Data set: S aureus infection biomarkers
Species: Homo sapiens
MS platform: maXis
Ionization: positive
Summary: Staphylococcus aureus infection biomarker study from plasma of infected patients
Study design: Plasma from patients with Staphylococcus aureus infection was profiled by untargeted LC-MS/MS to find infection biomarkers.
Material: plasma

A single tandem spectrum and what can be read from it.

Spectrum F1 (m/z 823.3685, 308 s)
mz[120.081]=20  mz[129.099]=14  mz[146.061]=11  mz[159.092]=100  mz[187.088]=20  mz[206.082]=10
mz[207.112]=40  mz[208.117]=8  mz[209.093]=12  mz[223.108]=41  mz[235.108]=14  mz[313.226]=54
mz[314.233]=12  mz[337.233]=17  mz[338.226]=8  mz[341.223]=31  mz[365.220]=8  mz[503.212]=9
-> By mass alone: 159.092 C10H11N2+, 120.081 C8H10N+. Possible markers: 159.092 (tryptophan immonium), 120.081 (phenylalanine immonium). No formula scored well. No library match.
